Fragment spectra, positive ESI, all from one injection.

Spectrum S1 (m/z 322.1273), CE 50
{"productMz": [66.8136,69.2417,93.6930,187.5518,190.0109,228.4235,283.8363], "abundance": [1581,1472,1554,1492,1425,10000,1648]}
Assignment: Ion formula C12H21KN5O3+; adduct and structure open. This ion alone may not settle the call. Some main peaks are unassigned, so the spectrum may be mixed. Eluted at 17.1 min.

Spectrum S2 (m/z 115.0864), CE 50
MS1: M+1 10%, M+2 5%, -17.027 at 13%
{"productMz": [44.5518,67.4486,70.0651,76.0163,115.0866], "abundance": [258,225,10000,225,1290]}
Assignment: Ion formula C5H11N2O+; adduct and structure open. A better scan would help confirm this. Estimated probability 0.98. Eluted at 17.1 min.
Chance of each structure for C5H10N2O [M+H]+: prolinamide, NC(=O)C1CCCN1, p=0.22 | other, p=0.78
Peak assignments: 115.0866 C5H11N2O+ (precursor) | 70.0651 C4H8N+ (loss of CH3NO)

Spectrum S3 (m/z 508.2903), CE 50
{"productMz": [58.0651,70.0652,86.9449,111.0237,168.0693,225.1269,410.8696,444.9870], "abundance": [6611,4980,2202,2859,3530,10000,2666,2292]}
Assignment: Fragments with one fitting formula: 70.0652 C4H8N+, 58.0651 C3H8N+. Tentative formulas, best first: C19H48N3O8P2+ (score 0.30, explains 71%). The spectrum may be mixed. Eluted at 17.1 min.

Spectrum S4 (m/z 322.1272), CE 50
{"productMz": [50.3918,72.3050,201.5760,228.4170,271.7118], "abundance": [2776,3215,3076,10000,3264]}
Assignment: Ion formula C12H21KN5O3+; adduct and structure open. This ion alone may not settle the call. Some main peaks are unassigned, so the spectrum may be mixed. Eluted at 17.2 min.

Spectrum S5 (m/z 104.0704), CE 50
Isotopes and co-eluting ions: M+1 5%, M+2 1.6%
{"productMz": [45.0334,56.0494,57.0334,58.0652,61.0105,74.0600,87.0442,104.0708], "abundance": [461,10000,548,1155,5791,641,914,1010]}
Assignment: C4H10NO2+; most likely C4H9NO2 as [M+H]+. No structure assigned. Estimated probability 0.86. Eluted at 17.1 min.
Chance of each structure for C4H9NO2 [M+H]+: (3-aminooxetan-3-yl)methanol, NC1(CO)COC1, p=0.11 | other, p=0.89
Peak assignments: 104.0708 C4H10NO2+ (precursor) | 87.0442 C4H7O2+ (loss of NH3) | 74.0600 C3H8NO+ (loss of CH2O) | 58.0652 C3H8N+ (loss of CH2O2) | 57.0334 C3H5O+ (loss of CH5NO) | 56.0494 C3H6N+ (loss of CH4O2) | 45.0334 C2H5O+ (loss of C2H5NO)

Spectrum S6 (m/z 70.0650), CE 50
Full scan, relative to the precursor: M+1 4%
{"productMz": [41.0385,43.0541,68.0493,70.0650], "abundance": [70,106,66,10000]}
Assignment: Ion formula C4H8N+; adduct and structure open. Estimated probability 0.99. Eluted at 17.2 min.
Peak assignments: 70.0650 C4H8N+ (precursor) | 43.0541 C3H7+ (loss of HCN) | 41.0385 C3H5+ (loss of CH3N)

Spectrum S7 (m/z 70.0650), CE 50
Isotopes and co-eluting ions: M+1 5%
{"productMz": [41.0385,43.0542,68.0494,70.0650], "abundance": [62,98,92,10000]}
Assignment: Ion formula C4H8N+; adduct and structure open. Possibly formed in the source. Estimated probability 0.99. Eluted at 17.1 min.
Peak assignments: 70.0650 C4H8N+ (precursor) | 43.0542 C3H7+ (loss of HCN) | 41.0385 C3H5+ (loss of CH3N)

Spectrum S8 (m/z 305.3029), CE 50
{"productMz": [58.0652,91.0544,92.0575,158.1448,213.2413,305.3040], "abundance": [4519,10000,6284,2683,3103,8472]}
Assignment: Benzododecinium, CCCCCCCCCCCC[N+](C)(C)Cc1ccccc1 or a close isomer (C21H38N, [M]+). Class: Benzene and substituted derivatives. The selected precursor is its M+1 isotope peak. Estimated probability 0.90. Eluted at 17.1 min.

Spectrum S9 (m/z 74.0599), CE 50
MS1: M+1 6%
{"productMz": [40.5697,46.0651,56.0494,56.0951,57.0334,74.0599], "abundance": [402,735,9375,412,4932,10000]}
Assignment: C3H8NO+; most likely C3H7NO as [M+H]+. No structure assigned. Estimated probability 0.89. Eluted at 17.2 min.
Chance of each structure for C3H7NO [M+H]+: Aminoacetone, CC(=O)CN, p=0.39 | Propanamide, CCC(N)=O, p=0.09 | 2-aminoprop-2-en-1-ol, C=C(N)CO, p=0.03 | other, p=0.49
Peak assignments: 74.0599 C3H8NO+ (precursor) | 57.0334 C3H5O+ (loss of NH3) | 56.0494 C3H6N+ (loss of H2O) | 46.0651 C2H8N+ (loss of CO)

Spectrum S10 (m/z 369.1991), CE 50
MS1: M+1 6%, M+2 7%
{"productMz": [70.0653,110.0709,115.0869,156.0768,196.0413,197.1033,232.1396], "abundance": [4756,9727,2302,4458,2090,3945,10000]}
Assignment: C14H25N8O4+; most likely C14H24N8O4 as [M+H]+. No structure assigned. Estimated probability 0.99. Eluted at 17.2 min.
Chance of each structure for C14H24N8O4 [M+H]+: NCC(=O)NC(CCCN=C(N)N)C(=O)NC(Cc1cnc[nH]1)C(=O)O, p=0.14 | NC(N)=NCCCC(N)C(=O)NCC(=O)NC(Cc1cnc[nH]1)C(=O)O, p=0.09 | other, p=0.77
Peak assignments: 232.1396 C8H18N5O3+ | 197.1033 C8H13N4O2+ | 156.0768 C6H10N3O2+ | 115.0869 C5H11N2O+ | 110.0709 C5H8N3+ | 70.0653 C4H8N+

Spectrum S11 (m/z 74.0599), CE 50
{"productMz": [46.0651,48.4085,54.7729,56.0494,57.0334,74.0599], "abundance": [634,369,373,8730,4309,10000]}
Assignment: C3H8NO+; most likely C3H7NO as [M+H]+. No structure assigned. Estimated probability 0.89. Eluted at 17.1 min.
Chance of each structure for C3H7NO [M+H]+: Aminoacetone, CC(=O)CN, p=0.39 | Propanamide, CCC(N)=O, p=0.09 | 2-aminoprop-2-en-1-ol, C=C(N)CO, p=0.03 | other, p=0.49
Peak assignments: 74.0599 C3H8NO+ (precursor) | 57.0334 C3H5O+ (loss of NH3) | 56.0494 C3H6N+ (loss of H2O) | 46.0651 C2H8N+ (loss of CO)

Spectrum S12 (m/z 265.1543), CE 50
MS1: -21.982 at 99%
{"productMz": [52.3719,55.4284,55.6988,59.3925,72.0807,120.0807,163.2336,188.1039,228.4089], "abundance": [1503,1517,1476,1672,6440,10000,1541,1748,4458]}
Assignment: Tentative composition C14H21N2O3+. Class: Carboxylic acids and derivatives. Estimated probability 0.89. Eluted at 17.1 min.
Chance of each structure for C14H20N2O3 [M+H]+: Valylphenylalanine, CC(C)C(N)C(=O)NC(Cc1ccccc1)C(=O)O, p=0.20 | Phenylalanylvaline, CC(C)C(NC(=O)C(N)Cc1ccccc1)C(=O)O, p=0.06 | other, p=0.74
Peak assignments: 120.0807 C8H10N+ | 72.0807 C4H10N+

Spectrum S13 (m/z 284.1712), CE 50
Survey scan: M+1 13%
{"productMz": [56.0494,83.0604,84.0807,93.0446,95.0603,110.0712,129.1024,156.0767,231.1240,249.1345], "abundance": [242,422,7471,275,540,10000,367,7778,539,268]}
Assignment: [M+H]+ of C12H21N5O3; probably lysylhistidine, NCCCCC(N)C(=O)NC(Cc1cnc[nH]1)C(=O)O or a near isomer. Estimated probability 0.72. Eluted at 17.1 min.
Chance of each structure for C12H21N5O3 [M+H]+: lysylhistidine, NCCCCC(N)C(=O)NC(Cc1cnc[nH]1)C(=O)O, p=0.72 | other, p=0.28
Peak assignments: 231.1240 C12H15N4O+ (loss of 2 H2O + NH3) | 156.0767 C6H10N3O2+ | 110.0712 C5H8N3+ | 95.0603 C5H7N2+ | 84.0807 C5H10N+ | 83.0604 C4H7N2+

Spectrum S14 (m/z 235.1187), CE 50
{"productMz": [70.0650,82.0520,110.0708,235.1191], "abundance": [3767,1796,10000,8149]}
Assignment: [M+H]+ of C11H14N4O2, probably Cyclo(his-pro), O=C1C(Cc2cnc[nH]2)N=C(O)C2CCCN12. Class: Carboxylic acids and derivatives. Estimated probability 0.85. Eluted at 17.1 min.
Chance of each structure for C11H14N4O2 [M+H]+: Cyclo(his-pro), O=C1C(Cc2cnc[nH]2)N=C(O)C2CCCN12, p=0.85 | other, p=0.15
Peak assignments: 235.1191 C11H15N4O2+ (precursor) | 110.0708 C5H8N3+ histidine immonium | 70.0650 C4H8N+ pyrrolinium (proline/pyrrolidine immonium)

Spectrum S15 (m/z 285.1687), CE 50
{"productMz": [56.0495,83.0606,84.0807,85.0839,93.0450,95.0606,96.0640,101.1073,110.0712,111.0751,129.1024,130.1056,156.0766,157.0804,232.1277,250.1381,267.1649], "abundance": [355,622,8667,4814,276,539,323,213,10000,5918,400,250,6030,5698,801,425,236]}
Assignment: Fragments with one fitting formula: 156.0766 C6H10N3O2+, 110.0712 C5H8N3+, 95.0606 C5H7N2+, 84.0807 C5H10N+, 83.0606 C4H7N2+. The spectrum may be mixed. Eluted at 17.1 min.

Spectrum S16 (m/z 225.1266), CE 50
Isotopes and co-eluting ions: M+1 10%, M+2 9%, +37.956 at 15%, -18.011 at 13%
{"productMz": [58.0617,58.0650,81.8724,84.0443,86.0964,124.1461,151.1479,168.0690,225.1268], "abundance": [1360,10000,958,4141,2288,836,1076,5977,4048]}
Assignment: Ion formula C8H21N2O3S+; adduct and structure open. A better scan would help confirm this. Estimated probability 0.98. Eluted at 17.1 min.
Chance of each structure for C8H21N2O3S [M]+: 3-aminopropyl-dimethyl-(3-sulfopropyl)azanium, C[N+](C)(CCCN)CCCS(=O)(=O)O, p=0.30 | other, p=0.70
Peak assignments: 225.1268 C8H21N2O3S+ (precursor) | 168.0690 C5H14NO3S+ (loss of C3H7N) | 86.0964 C5H12N+ | 84.0443 C4H6NO+ | 58.0650 C3H8N+

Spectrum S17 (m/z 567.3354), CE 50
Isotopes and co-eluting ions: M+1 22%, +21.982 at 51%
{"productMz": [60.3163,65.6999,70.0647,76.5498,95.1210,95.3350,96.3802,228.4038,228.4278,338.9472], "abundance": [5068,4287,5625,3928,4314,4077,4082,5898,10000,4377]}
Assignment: Ion formula C24H43N10O6+; adduct and structure open. This ion alone may not settle the call. Some main peaks are unassigned, so the spectrum may be mixed. Eluted at 17.1 min.

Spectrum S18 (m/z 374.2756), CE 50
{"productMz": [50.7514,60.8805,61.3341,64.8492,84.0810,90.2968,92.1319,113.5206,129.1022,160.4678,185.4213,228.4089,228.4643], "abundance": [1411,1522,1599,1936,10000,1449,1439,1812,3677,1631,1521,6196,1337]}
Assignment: C17H36N5O4+; most likely C17H35N5O4 as [M+H]+. No structure assigned. Some main peaks are unassigned, so the spectrum may be mixed. Eluted at 17.1 min.

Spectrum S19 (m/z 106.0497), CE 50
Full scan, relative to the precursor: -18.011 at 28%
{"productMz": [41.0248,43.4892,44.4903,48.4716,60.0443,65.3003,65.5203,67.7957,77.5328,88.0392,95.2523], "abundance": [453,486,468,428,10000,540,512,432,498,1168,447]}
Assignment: C3H8NO3+; most likely C3H7NO3 as [M+H]+. No structure assigned. Class: Carboxylic acids and derivatives. Estimated probability 0.86. Eluted at 17.1 min.
Chance of each structure for C3H7NO3 [M+H]+: SERINE, NC(CO)C(=O)O, p=0.43 | 1-amino-1,3-dihydroxypropan-2-one, NC(O)C(=O)CO, p=0.10 | other, p=0.47
Peak assignments: 88.0392 C3H6NO2+ (loss of H2O) | 60.0443 C2H6NO+ (loss of CH2O2)

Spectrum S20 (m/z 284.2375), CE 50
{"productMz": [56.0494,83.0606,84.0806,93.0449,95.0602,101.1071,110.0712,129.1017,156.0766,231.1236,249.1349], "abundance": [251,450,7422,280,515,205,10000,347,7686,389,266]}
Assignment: Fragments with one fitting formula: 84.0806 C5H10N+. The spectrum may be mixed. Eluted at 17.1 min.

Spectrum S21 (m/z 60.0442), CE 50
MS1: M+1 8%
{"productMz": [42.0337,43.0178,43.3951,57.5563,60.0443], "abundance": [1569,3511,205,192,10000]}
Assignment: Tentatively Acetamide, CC(N)=O or a related isomer (C2H5NO, [M+H]+). Class: Carboximidic acids and derivatives. Estimated probability 0.52. Eluted at 17.1 min.
Chance of each structure for C2H5NO [M+H]+: Acetamide, CC(N)=O, p=0.48 | other, p=0.52
Peak assignments: 60.0443 C2H6NO+ (precursor) | 43.0178 C2H3O+ (loss of NH3) | 42.0337 C2H4N+ (loss of H2O)

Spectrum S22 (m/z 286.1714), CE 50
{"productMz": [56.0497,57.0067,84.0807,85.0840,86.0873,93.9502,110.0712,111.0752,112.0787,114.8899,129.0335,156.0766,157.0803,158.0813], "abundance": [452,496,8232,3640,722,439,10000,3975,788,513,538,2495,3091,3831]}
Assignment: Fragments with one fitting formula: 110.0712 C5H8N3+, 84.0807 C5H10N+. The spectrum may be mixed. Eluted at 17.1 min.

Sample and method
Organism or sample type: Escherichia coli
Mass spectrometer: Thermo Orbitrap Exploris 240
Strain: clinical isolate
Material: culture supernatant
Time: 0 h
Treatment: untreated growth control
Data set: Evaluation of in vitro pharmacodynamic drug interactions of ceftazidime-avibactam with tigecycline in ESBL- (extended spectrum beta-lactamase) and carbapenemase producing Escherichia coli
